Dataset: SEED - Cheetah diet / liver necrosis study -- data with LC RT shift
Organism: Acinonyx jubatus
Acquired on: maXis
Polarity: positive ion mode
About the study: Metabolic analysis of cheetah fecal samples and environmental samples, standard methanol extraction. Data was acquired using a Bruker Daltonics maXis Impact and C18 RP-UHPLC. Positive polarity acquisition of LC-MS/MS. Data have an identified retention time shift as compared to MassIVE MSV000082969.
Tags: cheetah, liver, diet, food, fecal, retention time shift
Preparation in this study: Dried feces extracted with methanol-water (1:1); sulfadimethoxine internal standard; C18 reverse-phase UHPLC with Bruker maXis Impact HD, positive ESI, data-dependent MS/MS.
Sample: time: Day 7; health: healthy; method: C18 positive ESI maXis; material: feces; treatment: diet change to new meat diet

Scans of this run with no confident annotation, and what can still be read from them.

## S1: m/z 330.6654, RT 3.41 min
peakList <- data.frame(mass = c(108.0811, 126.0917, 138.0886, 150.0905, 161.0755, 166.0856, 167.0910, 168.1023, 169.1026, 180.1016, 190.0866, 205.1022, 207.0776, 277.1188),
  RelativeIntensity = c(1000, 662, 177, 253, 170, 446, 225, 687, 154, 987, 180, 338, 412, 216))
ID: Low-mass fragments fit 126.0917 C7H12NO+, 108.0811 C7H10N+.

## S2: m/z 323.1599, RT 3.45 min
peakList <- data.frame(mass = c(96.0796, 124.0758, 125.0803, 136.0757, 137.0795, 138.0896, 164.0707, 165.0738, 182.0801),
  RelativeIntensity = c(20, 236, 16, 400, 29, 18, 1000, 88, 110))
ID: Ion formula probably C16H23N2O5+.
Peaks: 164.0707 C9H10NO2+; 136.0757 C8H10NO+; 124.0758 C7H10NO+

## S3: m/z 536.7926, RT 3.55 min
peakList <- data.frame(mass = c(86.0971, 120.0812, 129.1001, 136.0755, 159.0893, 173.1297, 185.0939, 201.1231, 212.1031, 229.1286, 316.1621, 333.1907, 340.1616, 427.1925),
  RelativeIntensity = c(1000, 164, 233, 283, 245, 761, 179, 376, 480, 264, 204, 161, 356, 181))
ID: Low-mass fragments fit 136.0755 C8H10NO+, 120.0812 C8H10N+, 86.0971 C5H12N+. Often a marker: 136.0755 (tyrosine immonium), 120.0812 (phenylalanine immonium), 86.0971 (leucine or isoleucine immonium); isomers are possible.

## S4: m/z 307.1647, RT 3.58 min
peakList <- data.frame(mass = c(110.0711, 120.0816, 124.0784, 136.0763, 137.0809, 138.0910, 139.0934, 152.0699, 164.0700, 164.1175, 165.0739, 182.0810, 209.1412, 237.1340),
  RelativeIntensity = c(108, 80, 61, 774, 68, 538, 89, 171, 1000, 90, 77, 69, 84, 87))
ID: Ion formula probably C16H23N2O4+. This scan alone may not settle the call.
Peaks: 182.0810 C9H12NO3+; 164.0700 C9H10NO2+; 152.0699 C8H10NO2+; 138.0910 C8H12NO+; 136.0763 C8H10NO+; 120.0816 C8H10N+

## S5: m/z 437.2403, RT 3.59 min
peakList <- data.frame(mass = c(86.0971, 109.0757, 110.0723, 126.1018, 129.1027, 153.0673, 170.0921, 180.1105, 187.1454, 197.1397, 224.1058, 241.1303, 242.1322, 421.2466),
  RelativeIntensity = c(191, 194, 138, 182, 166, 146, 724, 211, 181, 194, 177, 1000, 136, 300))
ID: Low-mass fragments fit 170.0921 C7H12N3O2+, 129.1027 C6H13N2O+, 109.0757 C6H9N2+, 86.0971 C5H12N+. Often a marker: 86.0971 (leucine or isoleucine immonium); isomers are possible.

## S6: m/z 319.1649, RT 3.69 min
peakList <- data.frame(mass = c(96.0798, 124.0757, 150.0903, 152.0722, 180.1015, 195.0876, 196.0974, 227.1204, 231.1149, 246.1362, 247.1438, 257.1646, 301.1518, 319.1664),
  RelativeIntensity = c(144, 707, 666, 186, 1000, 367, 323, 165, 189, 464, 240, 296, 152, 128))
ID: C17H23N2O4+; most likely C17H22N2O4 as [M+H]+. No structure assigned. This scan alone may not settle the call.
Peaks: 319.1664 C17H23N2O4+ (precursor); 257.1646 C16H21N2O+ (loss of CH2O3); 247.1438 C14H19N2O2+ (loss of C3H4O2); 246.1362 C14H18N2O2+•; 196.0974 C10H14NO3+; 180.1015 C10H14NO2+; 124.0757 C7H10NO+

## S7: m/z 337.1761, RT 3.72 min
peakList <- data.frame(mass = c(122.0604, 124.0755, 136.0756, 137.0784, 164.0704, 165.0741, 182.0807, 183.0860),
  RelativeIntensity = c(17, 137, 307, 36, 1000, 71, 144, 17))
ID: Ion formula probably C17H25N2O5+.
Peaks: 182.0807 C9H12NO3+; 164.0704 C9H10NO2+; 136.0756 C8H10NO+; 124.0755 C7H10NO+

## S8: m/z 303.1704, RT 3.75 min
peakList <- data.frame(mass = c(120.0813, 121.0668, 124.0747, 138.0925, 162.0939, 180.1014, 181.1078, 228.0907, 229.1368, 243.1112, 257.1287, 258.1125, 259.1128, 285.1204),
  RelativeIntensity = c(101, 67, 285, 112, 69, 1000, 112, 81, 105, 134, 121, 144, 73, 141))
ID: Ion formula probably C17H23N2O3+. This spectrum alone may not be enough to confirm it.
Chance of each structure for C17H22N2O3 [M+H]+: CCC1=C(C)C(=O)NC1=Cc1[nH]c(C)c(CCC(=O)O)c1C (0.11); other (0.89)
Peaks: 258.1125 C15H16NO3+ (loss of C2H7N); 257.1287 C15H17N2O2+ (loss of C2H6O); 180.1014 C10H14NO2+; 120.0813 C8H10N+

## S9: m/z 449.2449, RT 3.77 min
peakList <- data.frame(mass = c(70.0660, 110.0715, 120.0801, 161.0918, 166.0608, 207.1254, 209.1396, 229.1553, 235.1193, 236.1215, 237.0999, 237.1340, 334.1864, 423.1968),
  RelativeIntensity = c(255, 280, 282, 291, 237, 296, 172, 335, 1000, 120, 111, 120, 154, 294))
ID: Probably not a sample metabolite as such: magnesium adduct ion, MgC17H37N4O8+.

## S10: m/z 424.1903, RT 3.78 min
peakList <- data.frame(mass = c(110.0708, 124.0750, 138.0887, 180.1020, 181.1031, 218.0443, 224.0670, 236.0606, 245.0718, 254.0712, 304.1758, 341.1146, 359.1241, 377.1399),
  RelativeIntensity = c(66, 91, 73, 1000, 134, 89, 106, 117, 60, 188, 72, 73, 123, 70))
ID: Low-mass fragments fit 110.0708 C5H8N3+.

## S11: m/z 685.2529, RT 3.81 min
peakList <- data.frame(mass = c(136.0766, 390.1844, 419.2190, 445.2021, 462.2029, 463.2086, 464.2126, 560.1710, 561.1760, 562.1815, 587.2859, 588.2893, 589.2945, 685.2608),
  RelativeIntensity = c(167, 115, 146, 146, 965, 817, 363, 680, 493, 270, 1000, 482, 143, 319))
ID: C33H41N4O10S+; most likely C33H40N4O10S as [M+H]+. No structure assigned. Class: Tetrapyrroles and derivatives.
Peaks: 685.2608 C33H41N4O10S+ (precursor); 587.2859 C33H39N4O6+ (loss of H2O4S); 562.1815 C29H28N3O9+; 561.1760 C31H29O10+; 560.1710 C26H30N3O9S+; 462.2029 C26H28N3O5+; 419.2190 C22H31N2O6+; 136.0766 C8H10NO+

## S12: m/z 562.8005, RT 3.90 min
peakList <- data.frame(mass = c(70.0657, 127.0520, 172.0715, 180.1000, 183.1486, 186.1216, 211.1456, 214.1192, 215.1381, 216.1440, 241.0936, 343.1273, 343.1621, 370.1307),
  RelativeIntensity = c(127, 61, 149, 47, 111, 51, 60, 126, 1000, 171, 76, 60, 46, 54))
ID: Low-mass fragments fit 172.0715 C6H10N3O3+, 70.0657 C4H8N+.

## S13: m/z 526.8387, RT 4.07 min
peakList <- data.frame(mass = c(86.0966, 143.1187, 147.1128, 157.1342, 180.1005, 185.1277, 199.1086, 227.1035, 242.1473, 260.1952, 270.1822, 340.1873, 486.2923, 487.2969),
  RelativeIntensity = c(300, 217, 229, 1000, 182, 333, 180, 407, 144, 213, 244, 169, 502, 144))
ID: Low-mass fragments fit 157.1342 C8H17N2O+, 147.1128 C6H15N2O2+, 86.0966 C5H12N+. Often a marker: 86.0966 (leucine or isoleucine immonium); isomers are possible.

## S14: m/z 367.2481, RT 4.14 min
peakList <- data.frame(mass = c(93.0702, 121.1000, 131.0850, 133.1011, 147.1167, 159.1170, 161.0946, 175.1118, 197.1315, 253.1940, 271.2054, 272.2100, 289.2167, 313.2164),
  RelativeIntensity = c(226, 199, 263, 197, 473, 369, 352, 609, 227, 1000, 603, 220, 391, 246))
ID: Composition C21H35O5+; not identified further. Class: Steroids and steroid derivatives.
Peaks: 313.2164 C21H29O2+ (loss of 3 H2O); 289.2167 C19H29O2+ (loss of C2H6O3); 271.2054 C19H27O+ (loss of C2H8O4); 175.1118 C12H15O+; 159.1170 C12H15+; 147.1167 C11H15+; 133.1011 C10H13+; 131.0850 C10H11+; 93.0702 C7H9+

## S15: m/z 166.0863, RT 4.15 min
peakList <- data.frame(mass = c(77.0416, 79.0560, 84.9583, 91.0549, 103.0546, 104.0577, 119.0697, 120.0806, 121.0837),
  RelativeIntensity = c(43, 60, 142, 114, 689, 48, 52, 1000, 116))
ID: Likely Phenylalanine, NC(Cc1ccccc1)C(=O)O or a close isomer (C9H11NO2, [M+H]+). Class: Carboxylic acids and derivatives.
Chance of each structure for C9H11NO2 [M+H]+: Phenylalanine, NC(Cc1ccccc1)C(=O)O (0.46); other (0.54)
Peaks: 120.0806 C8H10N+ (loss of CH2O2); 103.0546 C8H7+ (loss of CH5NO2); 91.0549 C7H7+ (loss of C2H5NO2)

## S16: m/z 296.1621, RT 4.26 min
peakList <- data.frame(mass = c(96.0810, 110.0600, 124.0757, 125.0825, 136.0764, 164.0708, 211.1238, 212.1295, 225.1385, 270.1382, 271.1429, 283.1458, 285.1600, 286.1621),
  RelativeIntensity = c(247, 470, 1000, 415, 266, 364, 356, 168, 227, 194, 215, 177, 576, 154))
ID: Low-mass fragments fit 136.0764 C8H10NO+, 125.0825 C5H9N4+, 124.0757 C7H10NO+, 110.0600 C6H8NO+, 96.0810 C6H10N+. Often a marker: 136.0764 (tyrosine immonium); isomers are possible.

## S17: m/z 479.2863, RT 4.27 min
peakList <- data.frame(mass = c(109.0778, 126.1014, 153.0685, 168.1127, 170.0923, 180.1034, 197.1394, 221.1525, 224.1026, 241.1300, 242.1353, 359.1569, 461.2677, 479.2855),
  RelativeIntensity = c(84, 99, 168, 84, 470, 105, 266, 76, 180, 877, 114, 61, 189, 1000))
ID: Ion formula probably C24H39N4O6+.
Peaks: 479.2855 C24H39N4O6+ (precursor); 241.1300 C10H17N4O3+; 224.1026 C10H14N3O3+; 197.1394 C9H17N4O+; 170.0923 C7H12N3O2+; 168.1127 C8H14N3O+

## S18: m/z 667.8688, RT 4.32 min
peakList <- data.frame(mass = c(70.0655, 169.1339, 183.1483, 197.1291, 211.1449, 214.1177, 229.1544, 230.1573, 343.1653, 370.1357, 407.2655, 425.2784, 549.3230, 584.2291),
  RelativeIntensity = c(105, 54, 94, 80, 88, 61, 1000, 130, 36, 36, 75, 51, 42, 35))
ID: Low-mass fragments fit 169.1339 C9H17N2O+, 70.0655 C4H8N+.

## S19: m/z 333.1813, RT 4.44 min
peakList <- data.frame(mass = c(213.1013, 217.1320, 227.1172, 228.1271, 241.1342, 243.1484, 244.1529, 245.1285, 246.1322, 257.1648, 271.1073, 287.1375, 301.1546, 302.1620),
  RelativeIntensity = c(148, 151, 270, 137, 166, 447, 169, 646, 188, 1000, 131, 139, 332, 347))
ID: C18H25N2O4+; most likely C18H24N2O4 as [M+H]+. No structure assigned.
Peaks: 302.1620 C17H22N2O3+•; 301.1546 C17H21N2O3+ (loss of CH4O); 271.1073 C15H15N2O3+ (loss of C3H10O); 257.1648 C16H21N2O+ (loss of C2H4O3); 245.1285 C14H17N2O2+ (loss of C4H8O2); 243.1484 C15H19N2O+ (loss of C3H6O3); 241.1342 C15H17N2O+ (loss of C3H8O3); 227.1172 C14H15N2O+

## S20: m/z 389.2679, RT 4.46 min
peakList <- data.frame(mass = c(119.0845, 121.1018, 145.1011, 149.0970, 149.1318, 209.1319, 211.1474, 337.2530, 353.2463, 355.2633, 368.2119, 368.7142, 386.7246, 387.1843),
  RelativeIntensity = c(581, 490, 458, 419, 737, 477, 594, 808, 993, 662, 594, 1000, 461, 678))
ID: Ion formula probably C24H37O4+.

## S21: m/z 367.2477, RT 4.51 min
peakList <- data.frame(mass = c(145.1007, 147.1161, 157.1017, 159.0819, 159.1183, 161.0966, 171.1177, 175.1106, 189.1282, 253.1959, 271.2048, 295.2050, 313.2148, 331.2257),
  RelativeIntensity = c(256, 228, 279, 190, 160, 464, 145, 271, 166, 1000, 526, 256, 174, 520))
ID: [M+H]+ of C21H34O5; best candidate, uncertain: Cortolone, CC12CCC(O)CC1CCC1C2C(=O)CC2(C)C1CCC2(O)C(O)CO. Class: Steroids and steroid derivatives.
Chance of each structure for C21H34O5 [M+H]+: Cortolone, CC12CCC(O)CC1CCC1C2C(=O)CC2(C)C1CCC2(O)C(O)CO (0.54); other (0.46)
Peaks: 331.2257 C21H31O3+ (loss of 2 H2O); 295.2050 C21H27O+ (loss of H8O4); 271.2048 C19H27O+ (loss of C2H8O4); 253.1959 C19H25+; 189.1282 C13H17O+; 171.1177 C13H15+; 161.0966 C11H13O+; 157.1017 C12H13+; 147.1161 C11H15+; 145.1007 C11H13+

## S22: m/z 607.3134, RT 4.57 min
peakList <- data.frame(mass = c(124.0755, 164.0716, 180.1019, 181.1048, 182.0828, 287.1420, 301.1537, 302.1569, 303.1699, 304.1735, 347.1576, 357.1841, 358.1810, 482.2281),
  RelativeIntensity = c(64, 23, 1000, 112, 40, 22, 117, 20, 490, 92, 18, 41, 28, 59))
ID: C33H43N4O7+; most likely C33H42N4O7 as [M+H]+. No structure assigned. Class: Tetrapyrroles and derivatives.
Peaks: 482.2281 C26H32N3O6+; 357.1841 C25H25O2+; 303.1699 C17H23N2O3+; 301.1537 C17H21N2O3+; 180.1019 C10H14NO2+; 124.0755 C7H10NO+

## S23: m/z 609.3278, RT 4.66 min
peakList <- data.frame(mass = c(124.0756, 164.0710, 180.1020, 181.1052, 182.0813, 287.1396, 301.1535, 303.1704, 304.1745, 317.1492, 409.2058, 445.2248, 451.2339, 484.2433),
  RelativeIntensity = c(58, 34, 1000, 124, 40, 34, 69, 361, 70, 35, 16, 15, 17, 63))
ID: C33H45N4O7+; most likely C33H44N4O7 as [M+H]+. No structure assigned. Class: Tetrapyrroles and derivatives.
Chance of each structure for C33H44N4O7 [M+H]+: CCC1=C(C)C(Cc2[nH]c(Cc3[nH]c(CC4NC(=O)C(C)=C4CCO)c(C)c3CCC(=O)O)c(CCC(=O)O)c2C)NC1=O (0.30); CC=C1C(=O)NC(Cc2[nH]c(Cc3[nH]c(=CC4NC(=O)C(C)C4CC)c(=CO)c3CCC(=O)O)c(CCC(=O)O)c2C)C1C (0.04); CCC1C(=O)NC(Cc2[nH]c(Cc3[nH]c(C=C4NC(=O)C(C)C4CC)c(C)c3CCC(=O)O)c(CCC(=O)O)c2C)C1=CO (0.04); other (0.62)
Peaks: 484.2433 C26H34N3O6+; 303.1704 C17H23N2O3+; 180.1020 C10H14NO2+; 124.0756 C7H10NO+

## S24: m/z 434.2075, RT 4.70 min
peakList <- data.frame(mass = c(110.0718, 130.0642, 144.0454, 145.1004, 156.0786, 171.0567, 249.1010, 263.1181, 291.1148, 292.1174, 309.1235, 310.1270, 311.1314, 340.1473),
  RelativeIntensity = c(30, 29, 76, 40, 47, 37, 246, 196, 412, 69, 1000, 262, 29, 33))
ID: C25H28N3O4+; most likely C25H27N3O4 as [M+H]+. No structure assigned. This scan alone may not settle the call.
Peaks: 309.1235 C18H17N2O3+; 263.1181 C17H15N2O+; 145.1004 C11H13+; 144.0454 C9H6NO+

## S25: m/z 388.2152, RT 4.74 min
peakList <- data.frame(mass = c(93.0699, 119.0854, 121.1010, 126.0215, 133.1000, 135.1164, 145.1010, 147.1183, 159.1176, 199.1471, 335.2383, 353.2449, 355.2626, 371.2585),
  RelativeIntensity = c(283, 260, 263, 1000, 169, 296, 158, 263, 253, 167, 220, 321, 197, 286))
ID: Low-mass fragments fit 159.1176 C12H15+, 145.1010 C11H13+, 135.1164 C10H15+, 121.1010 C9H13+, 119.0854 C9H11+, 93.0699 C7H9+.

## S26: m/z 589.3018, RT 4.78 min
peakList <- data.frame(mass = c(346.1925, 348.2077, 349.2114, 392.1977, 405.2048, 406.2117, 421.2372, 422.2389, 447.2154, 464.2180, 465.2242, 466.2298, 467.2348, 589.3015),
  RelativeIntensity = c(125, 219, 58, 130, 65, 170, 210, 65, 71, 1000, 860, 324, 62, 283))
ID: C33H41N4O6+; most likely C33H40N4O6 as [M+H]+. No structure assigned. Class: Tetrapyrroles and derivatives.
Chance of each structure for C33H40N4O6 [M+H]+: CC=C1C(=CC2=NC(=Cc3[nH]c(CC4NC(=O)C(CC)=C4C)c(C)c3CCC(=O)O)C(CCC(=O)O)=C2C)NC(=O)C1C (in silico) (0.13); other (0.87)
Peaks: 589.3015 C33H41N4O6+ (precursor); 464.2180 C26H30N3O5+; 421.2372 C27H33O4+; 406.2117 C24H28N3O3+; 392.1977 C23H26N3O3+; 348.2077 C22H26N3O+; 346.1925 C22H24N3O+

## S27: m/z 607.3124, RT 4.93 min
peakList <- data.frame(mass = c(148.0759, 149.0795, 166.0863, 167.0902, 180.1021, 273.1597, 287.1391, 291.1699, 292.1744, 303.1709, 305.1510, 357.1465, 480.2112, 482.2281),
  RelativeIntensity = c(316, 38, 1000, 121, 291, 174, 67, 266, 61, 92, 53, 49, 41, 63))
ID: C33H43N4O7+; most likely C33H42N4O7 as [M+H]+. No structure assigned. Class: Tetrapyrroles and derivatives.
Peaks: 482.2281 C26H32N3O6+; 305.1510 C16H21N2O4+; 303.1709 C17H23N2O3+; 291.1699 C16H23N2O3+; 287.1391 C16H19N2O3+; 273.1597 C16H21N2O2+; 180.1021 C10H14NO2+; 166.0863 C9H12NO2+; 148.0759 C9H10NO+

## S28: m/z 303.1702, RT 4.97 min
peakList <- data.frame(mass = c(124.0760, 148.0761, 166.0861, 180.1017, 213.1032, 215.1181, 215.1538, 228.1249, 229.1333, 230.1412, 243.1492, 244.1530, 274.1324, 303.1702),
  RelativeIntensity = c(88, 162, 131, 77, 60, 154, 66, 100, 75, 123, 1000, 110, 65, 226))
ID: [M+H]+ of C17H22N2O3; a weak lead is CCC1=C(C)C(=O)NC1=Cc1[nH]c(C)c(CCC(=O)O)c1C or something close to it. Class: Tetrapyrroles and derivatives.
Chance of each structure for C17H22N2O3 [M+H]+: CCC1=C(C)C(=O)NC1=Cc1[nH]c(C)c(CCC(=O)O)c1C (0.10); CCC1=C(CC)C(=Cc2[nH]cc(CCC(=O)O)c2C)NC1=O (0.04); CCC1=C(C)C(=O)NC1=Cc1cc(C)c(CCCC(=O)O)[nH]1 (0.03); other (0.83)
Peaks: 303.1702 C17H23N2O3+ (precursor); 243.1492 C15H19N2O+ (loss of C2H4O2); 230.1412 C14H18N2O+•; 229.1333 C14H17N2O+ (loss of C3H6O2); 228.1249 C14H16N2O+•; 215.1538 C14H19N2+ (loss of C3H4O3); 215.1181 C13H15N2O+ (loss of C4H8O2); 213.1032 C13H13N2O+ (loss of C4H10O2); 180.1017 C10H14NO2+; 166.0861 C9H12NO2+; 148.0761 C9H10NO+; 124.0760 C7H10NO+

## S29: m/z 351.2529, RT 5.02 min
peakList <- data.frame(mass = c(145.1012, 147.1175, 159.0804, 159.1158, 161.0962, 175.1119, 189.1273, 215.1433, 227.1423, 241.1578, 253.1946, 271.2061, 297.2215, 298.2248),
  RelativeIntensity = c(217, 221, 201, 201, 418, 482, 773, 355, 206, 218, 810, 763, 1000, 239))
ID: [M+H]+ of C21H34O4; best candidate, uncertain: Pregnanetriolone, CC(O)C1(O)CCC2C3CCC4CC(O)CCC4(C)C3C(=O)CC21C. Class: Steroids and steroid derivatives.
Chance of each structure for C21H34O4 [M+H]+: Pregnanetriolone, CC(O)C1(O)CCC2C3CCC4CC(O)CCC4(C)C3C(=O)CC21C (0.52); CC(O)C1C(O)CC2C3CCC4CC(O)CCC4(C)C3C(=O)CC21C (0.11); CC(O)C1CCC2C3CCC4CC(O)CC(O)C4(C)C3C(=O)CC12C (0.04); other (0.33)
Peaks: 297.2215 C21H29O+ (loss of 3 H2O); 271.2061 C19H27O+ (loss of C2H8O3); 253.1946 C19H25+ (loss of C2H10O4); 189.1273 C13H17O+; 175.1119 C12H15O+; 161.0962 C11H13O+; 159.0804 C11H11O+; 147.1175 C11H15+; 145.1012 C11H13+
